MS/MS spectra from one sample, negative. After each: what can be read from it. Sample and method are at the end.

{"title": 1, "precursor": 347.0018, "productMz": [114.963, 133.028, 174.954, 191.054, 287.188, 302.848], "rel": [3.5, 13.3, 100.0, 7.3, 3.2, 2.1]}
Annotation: Reads as inorganic or metal-containing ion. This scan alone may not settle the call. Retention time: 1016 s. Collision energy 35.

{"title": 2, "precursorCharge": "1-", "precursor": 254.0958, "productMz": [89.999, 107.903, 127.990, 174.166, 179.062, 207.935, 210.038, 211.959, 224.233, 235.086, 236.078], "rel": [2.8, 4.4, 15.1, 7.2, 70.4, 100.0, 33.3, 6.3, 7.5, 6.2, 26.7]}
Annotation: Ion formula probably C9H17O8-. The selected precursor is its M+1 isotope peak. Retention time: 1034 s. Collision energy 35.

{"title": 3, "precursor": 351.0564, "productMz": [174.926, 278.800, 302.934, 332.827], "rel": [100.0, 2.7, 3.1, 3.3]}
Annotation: Reads as inorganic or metal-containing ion. Retention time: 1040 s. Collision energy 35.

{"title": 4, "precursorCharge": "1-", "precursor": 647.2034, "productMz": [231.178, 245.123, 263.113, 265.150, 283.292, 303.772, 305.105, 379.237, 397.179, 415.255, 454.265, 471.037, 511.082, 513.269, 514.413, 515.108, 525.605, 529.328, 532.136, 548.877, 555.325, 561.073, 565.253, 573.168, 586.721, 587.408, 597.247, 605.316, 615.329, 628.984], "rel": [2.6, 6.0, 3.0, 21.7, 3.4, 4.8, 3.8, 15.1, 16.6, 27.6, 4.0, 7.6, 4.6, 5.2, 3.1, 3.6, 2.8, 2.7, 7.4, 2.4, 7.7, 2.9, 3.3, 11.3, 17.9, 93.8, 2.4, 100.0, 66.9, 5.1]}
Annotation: Ion formula probably C24H39O20-. This scan alone may not settle the call. Some main peaks are unassigned, so the spectrum may be mixed. Retention time: 1060 s. Collision energy 35.

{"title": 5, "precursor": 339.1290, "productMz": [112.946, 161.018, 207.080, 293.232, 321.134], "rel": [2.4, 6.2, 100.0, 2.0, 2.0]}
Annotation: Formula candidates: C18H19N4OS- (score 0.21, explains 67%). Retention time: 1170 s. Collision energy 35.

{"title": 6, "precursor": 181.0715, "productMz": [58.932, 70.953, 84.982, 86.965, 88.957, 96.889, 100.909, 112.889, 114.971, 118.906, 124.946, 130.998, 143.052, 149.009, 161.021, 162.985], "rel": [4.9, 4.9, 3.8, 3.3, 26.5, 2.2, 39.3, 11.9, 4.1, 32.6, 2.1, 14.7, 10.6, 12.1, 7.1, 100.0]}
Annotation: Ion formula probably C6H13O6-. Some main peaks are unassigned, so the spectrum may be mixed. Retention time: 1200 s. Collision energy 35.

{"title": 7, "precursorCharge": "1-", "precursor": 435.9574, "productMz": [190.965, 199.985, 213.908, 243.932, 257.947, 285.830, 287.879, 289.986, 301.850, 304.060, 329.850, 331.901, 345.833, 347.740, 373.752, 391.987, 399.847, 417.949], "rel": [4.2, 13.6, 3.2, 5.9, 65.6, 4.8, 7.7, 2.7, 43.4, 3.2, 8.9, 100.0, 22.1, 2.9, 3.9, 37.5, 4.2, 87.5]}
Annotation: Reads as inorganic or metal-containing ion. Retention time: 1215 s. Collision energy 35.

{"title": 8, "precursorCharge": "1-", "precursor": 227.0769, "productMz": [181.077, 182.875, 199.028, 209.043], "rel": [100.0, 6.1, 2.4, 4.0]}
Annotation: Ion formula probably C7H15O8-. Some main peaks are unassigned, so the spectrum may be mixed. Retention time: 1234 s. Collision energy 35.

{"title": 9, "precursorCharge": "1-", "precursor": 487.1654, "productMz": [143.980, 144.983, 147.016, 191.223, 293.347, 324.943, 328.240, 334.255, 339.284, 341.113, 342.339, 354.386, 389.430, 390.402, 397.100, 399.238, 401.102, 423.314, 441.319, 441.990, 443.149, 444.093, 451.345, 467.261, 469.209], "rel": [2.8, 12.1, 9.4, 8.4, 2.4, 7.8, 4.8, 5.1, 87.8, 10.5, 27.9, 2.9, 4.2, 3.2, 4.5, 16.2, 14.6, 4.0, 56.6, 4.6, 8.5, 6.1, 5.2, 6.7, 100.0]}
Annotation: Ion formula probably C18H31O15-. This scan alone may not settle the call. Some main peaks are unassigned, so the spectrum may be mixed. Retention time: 1291 s. Collision energy 35.

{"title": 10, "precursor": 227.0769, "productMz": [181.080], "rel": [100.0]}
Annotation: Ion formula probably C7H15O8-. This scan alone may not settle the call. Some main peaks are unassigned, so the spectrum may be mixed. Retention time: 1298 s. Collision energy 35.

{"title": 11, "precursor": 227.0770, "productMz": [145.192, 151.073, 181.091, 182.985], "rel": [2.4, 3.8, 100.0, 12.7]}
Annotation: Ion formula probably C7H15O8-. This ion alone may not settle the call. Some main peaks are unassigned, so the spectrum may be mixed. The spectrum may be mixed. Retention time: 1442 s. Collision energy 35.

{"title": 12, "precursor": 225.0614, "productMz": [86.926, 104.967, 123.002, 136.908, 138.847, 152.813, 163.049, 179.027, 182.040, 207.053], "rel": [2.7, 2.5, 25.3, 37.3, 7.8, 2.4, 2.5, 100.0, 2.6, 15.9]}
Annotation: Ion formula probably C7H13O8-. Some main peaks are unassigned, so the spectrum may be mixed. Retention time: 1554 s. Collision energy 35.

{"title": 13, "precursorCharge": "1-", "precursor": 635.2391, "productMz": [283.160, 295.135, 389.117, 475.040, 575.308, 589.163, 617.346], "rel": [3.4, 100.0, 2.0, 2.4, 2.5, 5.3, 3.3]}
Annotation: Formula candidates: C37H35N2O8- (score 0.22, explains 49%); C29H39N4O10S- (score 0.13, explains 57%). Retention time: 1560 s. Collision energy 35.

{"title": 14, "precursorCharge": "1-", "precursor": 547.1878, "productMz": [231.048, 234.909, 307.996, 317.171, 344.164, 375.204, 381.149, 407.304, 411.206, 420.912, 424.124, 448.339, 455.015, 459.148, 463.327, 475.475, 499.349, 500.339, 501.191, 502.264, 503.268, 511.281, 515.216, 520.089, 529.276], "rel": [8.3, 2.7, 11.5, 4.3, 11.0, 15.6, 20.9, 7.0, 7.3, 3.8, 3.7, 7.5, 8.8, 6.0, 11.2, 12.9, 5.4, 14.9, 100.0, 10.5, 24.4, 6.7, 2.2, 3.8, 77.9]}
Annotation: Ion formula probably C20H35O17-. Some main peaks are unassigned, so the spectrum may be mixed. Retention time: 1578 s. Collision energy 35.

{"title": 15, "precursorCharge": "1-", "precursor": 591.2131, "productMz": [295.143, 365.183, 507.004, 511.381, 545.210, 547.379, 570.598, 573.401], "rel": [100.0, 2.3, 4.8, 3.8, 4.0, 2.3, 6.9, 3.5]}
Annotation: Formula candidates: C33H33F2N2O4S- (score 0.25, explains 48%); C35H31N2O7- (score 0.11, explains 45%). Retention time: 1581 s. Collision energy 35.

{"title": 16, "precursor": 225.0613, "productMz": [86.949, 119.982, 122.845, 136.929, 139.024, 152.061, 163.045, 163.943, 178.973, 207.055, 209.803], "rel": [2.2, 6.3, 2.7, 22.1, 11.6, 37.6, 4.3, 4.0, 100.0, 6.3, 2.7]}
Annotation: Ion formula probably C7H13O8-. Some main peaks are unassigned, so the spectrum may be mixed. Retention time: 1592 s. Collision energy 35.

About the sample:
Listed for the study as a whole: Petroselinum crispum, blank sample
Mass spectrometer: LTQ-FT (Thermo Fisher Scientific)
Sample metadata: tissue: shoot; organism: Petroselinum crispum; treatment: cultivation shelf grown, 34S labeled; cultivar: Paramount
Dataset: LC-MS analysis of parsley
